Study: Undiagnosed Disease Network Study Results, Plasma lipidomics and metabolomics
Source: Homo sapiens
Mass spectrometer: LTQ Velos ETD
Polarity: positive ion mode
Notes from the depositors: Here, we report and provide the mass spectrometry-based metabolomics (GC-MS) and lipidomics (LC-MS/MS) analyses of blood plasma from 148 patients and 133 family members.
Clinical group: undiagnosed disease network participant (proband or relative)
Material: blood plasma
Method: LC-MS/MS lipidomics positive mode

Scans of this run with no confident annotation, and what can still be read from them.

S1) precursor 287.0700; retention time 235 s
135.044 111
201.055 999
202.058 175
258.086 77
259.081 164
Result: Ranked ion formulas (unconfirmed): C19H11O3+, score 0.15. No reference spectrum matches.

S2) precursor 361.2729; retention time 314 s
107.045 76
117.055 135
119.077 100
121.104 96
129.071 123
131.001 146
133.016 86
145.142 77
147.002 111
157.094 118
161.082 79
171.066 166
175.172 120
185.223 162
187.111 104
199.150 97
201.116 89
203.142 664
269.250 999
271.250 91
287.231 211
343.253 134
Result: Tentative composition C23H37O3+.

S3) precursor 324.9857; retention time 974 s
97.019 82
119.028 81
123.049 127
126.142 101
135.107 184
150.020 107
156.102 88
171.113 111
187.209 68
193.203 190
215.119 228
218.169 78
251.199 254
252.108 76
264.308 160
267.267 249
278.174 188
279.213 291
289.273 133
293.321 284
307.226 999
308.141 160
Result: No formula scored well. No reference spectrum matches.

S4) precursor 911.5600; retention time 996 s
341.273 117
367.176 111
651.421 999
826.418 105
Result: C49H84O13P+; most likely C49H83O13P as [M+H]+. No structure assigned. A better scan would help confirm this.
Annotated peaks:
- m/z 651.421 C33H64O10P+
- m/z 367.176 C19H27O7+
